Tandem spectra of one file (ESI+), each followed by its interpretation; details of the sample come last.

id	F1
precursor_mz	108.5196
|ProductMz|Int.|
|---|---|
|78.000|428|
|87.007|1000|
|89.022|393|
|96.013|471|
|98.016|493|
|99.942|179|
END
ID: No formula scored well. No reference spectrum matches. Elutes at 47 s.

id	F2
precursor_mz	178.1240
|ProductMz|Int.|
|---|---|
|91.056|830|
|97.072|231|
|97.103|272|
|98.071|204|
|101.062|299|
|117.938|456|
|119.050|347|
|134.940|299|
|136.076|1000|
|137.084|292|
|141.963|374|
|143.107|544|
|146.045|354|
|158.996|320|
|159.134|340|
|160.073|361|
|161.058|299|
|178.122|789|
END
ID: Neutral losses: C3H6 to 136.076, C3H9N to 119.050. Best ion formula, uncertain: C11H16NO+. Elutes at 73 s.

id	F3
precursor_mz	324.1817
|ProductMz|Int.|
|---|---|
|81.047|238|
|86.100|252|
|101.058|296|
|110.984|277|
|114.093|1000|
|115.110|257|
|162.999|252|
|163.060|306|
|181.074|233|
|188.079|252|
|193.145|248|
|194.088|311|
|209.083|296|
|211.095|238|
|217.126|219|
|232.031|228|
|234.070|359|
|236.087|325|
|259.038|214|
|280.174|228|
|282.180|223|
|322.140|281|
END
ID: Small ions: 81.047 C4H5N2+. No formula scored well. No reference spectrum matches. Elutes at 74 s.

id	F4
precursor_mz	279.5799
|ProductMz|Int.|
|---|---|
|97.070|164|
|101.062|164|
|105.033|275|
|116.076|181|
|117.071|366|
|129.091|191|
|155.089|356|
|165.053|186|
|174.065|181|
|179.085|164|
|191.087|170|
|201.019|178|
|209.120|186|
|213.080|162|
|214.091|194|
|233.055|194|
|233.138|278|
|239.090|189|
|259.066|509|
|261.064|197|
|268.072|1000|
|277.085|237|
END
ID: No formula scored well. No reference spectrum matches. Elutes at 128 s.

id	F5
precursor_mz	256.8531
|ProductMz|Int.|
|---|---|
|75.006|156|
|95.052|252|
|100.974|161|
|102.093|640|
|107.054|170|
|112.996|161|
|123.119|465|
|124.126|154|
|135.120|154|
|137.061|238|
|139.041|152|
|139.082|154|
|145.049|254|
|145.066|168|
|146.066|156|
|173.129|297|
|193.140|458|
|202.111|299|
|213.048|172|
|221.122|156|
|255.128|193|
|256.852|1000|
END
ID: No formula scored well. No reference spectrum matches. Elutes at 139 s.

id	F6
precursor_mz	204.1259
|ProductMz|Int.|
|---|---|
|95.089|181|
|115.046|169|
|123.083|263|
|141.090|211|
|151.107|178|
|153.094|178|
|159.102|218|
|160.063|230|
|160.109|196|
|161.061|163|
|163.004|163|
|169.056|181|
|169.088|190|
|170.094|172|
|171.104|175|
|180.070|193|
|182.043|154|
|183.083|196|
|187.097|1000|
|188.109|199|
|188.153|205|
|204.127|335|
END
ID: Neutral losses: H2O + NH3 to 169.088. Composition C9H18NO4+; not identified further. This scan alone may not settle the call. Elutes at 144 s.

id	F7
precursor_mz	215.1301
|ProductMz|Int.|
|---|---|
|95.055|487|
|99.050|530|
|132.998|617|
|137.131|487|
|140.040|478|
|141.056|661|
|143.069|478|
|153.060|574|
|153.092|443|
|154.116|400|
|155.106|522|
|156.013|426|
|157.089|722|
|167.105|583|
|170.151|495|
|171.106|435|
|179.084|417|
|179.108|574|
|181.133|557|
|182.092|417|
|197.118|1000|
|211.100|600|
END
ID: Neutral losses: 2 H2O to 179.108. No formula scored well. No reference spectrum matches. Elutes at 146 s.

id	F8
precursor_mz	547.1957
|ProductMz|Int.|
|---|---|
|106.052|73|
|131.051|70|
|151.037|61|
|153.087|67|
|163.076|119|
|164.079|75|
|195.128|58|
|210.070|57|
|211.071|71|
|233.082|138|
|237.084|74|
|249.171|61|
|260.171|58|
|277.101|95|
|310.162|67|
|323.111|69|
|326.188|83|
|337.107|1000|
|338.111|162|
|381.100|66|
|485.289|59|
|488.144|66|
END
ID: Tentative formulas, best first: C26H31N2O11+ 0.09. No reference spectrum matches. Elutes at 147 s.

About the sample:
Organism or sample type: Homo sapiens
Mass spectrometer: maXis
Preparation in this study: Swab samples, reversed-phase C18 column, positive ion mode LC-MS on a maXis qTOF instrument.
This injection: method: C18 column, positive mode, maXis; material: skin swab, head
Dataset: Surferbiome Morocco
